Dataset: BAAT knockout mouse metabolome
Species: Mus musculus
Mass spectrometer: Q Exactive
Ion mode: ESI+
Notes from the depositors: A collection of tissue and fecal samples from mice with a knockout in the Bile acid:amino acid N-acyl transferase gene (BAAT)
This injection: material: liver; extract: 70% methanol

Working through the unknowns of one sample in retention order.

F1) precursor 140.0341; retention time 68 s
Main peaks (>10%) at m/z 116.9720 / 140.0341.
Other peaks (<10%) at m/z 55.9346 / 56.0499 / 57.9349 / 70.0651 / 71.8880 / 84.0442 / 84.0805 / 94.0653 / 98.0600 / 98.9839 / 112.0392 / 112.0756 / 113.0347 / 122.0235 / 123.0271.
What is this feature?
Ion C6H6NO3+, likely [M+H]+ of C6H5NO3; structure open.

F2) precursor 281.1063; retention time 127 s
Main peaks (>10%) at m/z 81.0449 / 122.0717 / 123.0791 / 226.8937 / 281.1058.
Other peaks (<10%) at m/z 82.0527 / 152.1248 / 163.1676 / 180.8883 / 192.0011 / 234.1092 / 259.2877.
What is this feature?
[M+H]+ of C12H16N4O2S; best candidate, uncertain: Cc1ncc(Cn2c(C)c(CCO)sc2=O)c(N)n1.
Candidates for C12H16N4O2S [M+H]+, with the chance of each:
  Cc1ncc(Cn2c(C)c(CCO)sc2=O)c(N)n1 (0.64)
  something else (0.36)

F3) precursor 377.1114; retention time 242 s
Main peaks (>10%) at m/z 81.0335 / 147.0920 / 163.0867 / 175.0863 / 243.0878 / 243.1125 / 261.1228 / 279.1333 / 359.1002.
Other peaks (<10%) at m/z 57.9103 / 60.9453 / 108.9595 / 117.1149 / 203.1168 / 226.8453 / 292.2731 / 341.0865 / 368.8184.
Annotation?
Losses from the precursor: H2O to 359.1002. Fragments with one fitting formula: 147.0920 C9H11N2+, 81.0335 C5H5O+.

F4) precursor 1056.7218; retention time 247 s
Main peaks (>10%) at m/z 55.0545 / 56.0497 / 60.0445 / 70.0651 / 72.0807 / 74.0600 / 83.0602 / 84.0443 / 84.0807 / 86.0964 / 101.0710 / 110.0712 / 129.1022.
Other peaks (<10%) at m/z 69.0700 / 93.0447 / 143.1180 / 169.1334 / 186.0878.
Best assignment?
Fragments with one fitting formula: 110.0712 C5H8N3+, 86.0964 C5H12N+, 84.0807 C5H10N+.

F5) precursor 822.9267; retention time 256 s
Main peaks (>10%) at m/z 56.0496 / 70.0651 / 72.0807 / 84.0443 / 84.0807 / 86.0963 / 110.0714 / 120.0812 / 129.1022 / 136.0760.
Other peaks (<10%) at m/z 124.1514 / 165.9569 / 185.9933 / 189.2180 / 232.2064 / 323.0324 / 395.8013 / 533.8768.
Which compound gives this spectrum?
Fragments with one fitting formula: 86.0963 C5H12N+, 84.0807 C5H10N+, 70.0651 C4H8N+.

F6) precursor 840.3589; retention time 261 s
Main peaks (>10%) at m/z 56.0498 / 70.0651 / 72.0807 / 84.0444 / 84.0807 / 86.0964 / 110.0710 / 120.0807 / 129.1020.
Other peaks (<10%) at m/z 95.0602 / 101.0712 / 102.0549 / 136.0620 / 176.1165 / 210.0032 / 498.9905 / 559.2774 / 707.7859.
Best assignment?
Fragments with one fitting formula: 84.0807 C5H10N+, 72.0807 C4H10N+, 70.0651 C4H8N+.

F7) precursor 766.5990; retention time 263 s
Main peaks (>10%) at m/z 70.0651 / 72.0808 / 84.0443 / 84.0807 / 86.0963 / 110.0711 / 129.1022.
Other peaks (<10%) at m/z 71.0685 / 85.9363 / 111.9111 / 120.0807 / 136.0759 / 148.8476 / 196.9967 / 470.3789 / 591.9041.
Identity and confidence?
Fragments with one fitting formula: 86.0963 C5H12N+, 84.0807 C5H10N+, 70.0651 C4H8N+.

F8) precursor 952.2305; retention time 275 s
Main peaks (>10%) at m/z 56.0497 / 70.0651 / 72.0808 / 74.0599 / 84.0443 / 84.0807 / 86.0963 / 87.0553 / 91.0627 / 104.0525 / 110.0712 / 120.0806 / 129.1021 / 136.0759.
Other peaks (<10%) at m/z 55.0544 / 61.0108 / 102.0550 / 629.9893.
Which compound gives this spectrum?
Fragments with one fitting formula: 86.0963 C5H12N+, 84.0807 C5H10N+, 70.0651 C4H8N+.

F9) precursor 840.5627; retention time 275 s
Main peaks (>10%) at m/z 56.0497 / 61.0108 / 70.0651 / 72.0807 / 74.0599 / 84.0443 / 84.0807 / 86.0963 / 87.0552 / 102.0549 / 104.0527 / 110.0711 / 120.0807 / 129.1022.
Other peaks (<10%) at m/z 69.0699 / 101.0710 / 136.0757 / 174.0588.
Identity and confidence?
Fragments with one fitting formula: 86.0963 C5H12N+, 84.0807 C5H10N+, 70.0651 C4H8N+.

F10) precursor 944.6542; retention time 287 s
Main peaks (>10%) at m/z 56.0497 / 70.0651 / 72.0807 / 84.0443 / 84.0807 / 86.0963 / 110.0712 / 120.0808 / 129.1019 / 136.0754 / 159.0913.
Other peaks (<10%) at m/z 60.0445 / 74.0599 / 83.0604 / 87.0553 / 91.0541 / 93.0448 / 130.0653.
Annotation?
Fragments with one fitting formula: 110.0712 C5H8N3+, 84.0807 C5H10N+, 70.0651 C4H8N+.

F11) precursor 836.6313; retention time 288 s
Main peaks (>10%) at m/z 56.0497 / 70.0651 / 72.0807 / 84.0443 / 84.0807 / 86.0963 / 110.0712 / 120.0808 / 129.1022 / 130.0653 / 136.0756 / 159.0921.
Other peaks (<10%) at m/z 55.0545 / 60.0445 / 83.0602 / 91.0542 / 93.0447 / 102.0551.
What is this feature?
Fragments with one fitting formula: 110.0712 C5H8N3+, 84.0807 C5H10N+, 70.0651 C4H8N+.

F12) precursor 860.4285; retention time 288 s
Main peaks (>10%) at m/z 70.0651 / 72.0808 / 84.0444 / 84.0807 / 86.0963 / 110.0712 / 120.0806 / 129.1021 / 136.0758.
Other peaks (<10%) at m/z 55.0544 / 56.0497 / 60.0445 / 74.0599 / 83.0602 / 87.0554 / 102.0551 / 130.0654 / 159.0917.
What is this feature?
Fragments with one fitting formula: 86.0963 C5H12N+, 84.0807 C5H10N+, 70.0651 C4H8N+.

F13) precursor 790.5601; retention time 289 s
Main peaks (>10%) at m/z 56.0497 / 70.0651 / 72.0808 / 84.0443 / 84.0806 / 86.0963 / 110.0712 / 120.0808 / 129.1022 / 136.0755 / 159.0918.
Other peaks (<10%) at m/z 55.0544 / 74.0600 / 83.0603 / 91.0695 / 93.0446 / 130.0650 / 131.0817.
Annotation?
Fragments with one fitting formula: 110.0712 C5H8N3+, 84.0806 C5H10N+, 70.0651 C4H8N+.

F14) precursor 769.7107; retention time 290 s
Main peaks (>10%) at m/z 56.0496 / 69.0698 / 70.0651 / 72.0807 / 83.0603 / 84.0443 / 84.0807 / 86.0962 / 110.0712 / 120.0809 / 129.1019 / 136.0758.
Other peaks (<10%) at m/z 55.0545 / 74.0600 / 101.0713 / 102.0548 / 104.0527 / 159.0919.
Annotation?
Fragments with one fitting formula: 86.0962 C5H12N+, 84.0807 C5H10N+, 70.0651 C4H8N+.

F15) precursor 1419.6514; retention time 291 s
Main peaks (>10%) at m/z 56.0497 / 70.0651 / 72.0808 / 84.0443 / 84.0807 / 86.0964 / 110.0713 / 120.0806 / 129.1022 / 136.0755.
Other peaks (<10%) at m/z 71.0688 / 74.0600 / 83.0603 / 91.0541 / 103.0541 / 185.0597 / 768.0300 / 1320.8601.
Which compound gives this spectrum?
Fragments with one fitting formula: 86.0964 C5H12N+, 84.0807 C5H10N+, 70.0651 C4H8N+.

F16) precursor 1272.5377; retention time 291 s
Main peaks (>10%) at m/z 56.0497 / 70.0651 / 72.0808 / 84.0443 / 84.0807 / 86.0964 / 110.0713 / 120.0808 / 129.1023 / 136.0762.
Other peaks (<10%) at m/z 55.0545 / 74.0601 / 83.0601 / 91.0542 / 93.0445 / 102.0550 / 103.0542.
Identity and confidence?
Fragments with one fitting formula: 86.0964 C5H12N+, 84.0807 C5H10N+, 70.0651 C4H8N+.

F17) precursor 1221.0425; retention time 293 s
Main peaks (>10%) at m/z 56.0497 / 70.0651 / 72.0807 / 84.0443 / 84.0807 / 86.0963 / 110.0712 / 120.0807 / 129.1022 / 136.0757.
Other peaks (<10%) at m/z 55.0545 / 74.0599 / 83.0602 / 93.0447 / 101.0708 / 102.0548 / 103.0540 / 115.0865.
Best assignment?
Fragments with one fitting formula: 86.0963 C5H12N+, 84.0807 C5H10N+, 70.0651 C4H8N+.

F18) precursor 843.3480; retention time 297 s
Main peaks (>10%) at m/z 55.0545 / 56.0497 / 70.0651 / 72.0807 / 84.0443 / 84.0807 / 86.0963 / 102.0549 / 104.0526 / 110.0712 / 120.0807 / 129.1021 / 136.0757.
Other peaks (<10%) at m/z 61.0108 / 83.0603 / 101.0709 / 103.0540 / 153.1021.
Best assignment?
Fragments with one fitting formula: 86.0963 C5H12N+, 84.0807 C5H10N+, 70.0651 C4H8N+.

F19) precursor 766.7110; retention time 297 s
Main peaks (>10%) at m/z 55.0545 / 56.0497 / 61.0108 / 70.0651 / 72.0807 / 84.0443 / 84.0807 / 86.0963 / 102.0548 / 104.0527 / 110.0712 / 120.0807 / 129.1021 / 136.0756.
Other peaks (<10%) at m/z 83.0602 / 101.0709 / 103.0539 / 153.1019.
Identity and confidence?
Fragments with one fitting formula: 84.0807 C5H10N+, 72.0807 C4H10N+, 70.0651 C4H8N+.

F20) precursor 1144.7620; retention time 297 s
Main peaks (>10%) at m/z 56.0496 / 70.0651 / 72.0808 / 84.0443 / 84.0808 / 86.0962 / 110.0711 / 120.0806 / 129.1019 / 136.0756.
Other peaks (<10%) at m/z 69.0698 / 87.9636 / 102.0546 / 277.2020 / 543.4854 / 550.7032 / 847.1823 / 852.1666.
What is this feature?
Fragments with one fitting formula: 86.0962 C5H12N+, 84.0808 C5H10N+, 70.0651 C4H8N+.

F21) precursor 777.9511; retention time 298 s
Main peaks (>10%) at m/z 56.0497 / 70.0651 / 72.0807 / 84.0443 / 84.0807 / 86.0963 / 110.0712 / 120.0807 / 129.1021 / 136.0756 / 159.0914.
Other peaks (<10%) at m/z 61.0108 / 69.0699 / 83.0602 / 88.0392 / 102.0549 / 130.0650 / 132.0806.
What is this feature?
Fragments with one fitting formula: 86.0963 C5H12N+, 84.0807 C5H10N+, 70.0651 C4H8N+.

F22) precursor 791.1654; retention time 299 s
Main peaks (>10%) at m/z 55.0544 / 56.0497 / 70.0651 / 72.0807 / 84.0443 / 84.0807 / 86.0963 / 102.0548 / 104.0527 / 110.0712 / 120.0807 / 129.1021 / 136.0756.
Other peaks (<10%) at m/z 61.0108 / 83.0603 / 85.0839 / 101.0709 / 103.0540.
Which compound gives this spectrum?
Fragments with one fitting formula: 84.0807 C5H10N+, 72.0807 C4H10N+, 70.0651 C4H8N+.

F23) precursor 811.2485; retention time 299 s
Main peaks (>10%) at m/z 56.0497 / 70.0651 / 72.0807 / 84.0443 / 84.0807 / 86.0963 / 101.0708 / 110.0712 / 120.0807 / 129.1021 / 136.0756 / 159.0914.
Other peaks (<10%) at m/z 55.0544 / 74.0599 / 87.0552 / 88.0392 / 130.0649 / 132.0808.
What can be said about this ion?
Fragments with one fitting formula: 86.0963 C5H12N+, 84.0807 C5H10N+, 70.0651 C4H8N+.

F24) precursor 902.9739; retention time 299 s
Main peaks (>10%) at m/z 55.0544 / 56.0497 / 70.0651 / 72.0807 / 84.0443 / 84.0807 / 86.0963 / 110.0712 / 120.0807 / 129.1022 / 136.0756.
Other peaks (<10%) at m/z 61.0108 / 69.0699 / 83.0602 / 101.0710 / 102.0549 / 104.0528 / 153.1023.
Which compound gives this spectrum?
Fragments with one fitting formula: 86.0963 C5H12N+, 84.0807 C5H10N+, 70.0651 C4H8N+.

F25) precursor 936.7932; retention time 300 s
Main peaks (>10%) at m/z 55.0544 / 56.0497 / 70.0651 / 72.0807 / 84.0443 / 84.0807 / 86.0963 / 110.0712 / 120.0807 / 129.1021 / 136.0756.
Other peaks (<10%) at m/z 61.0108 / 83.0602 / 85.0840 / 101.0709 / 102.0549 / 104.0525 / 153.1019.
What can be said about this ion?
Fragments with one fitting formula: 86.0963 C5H12N+, 84.0807 C5H10N+, 70.0651 C4H8N+.
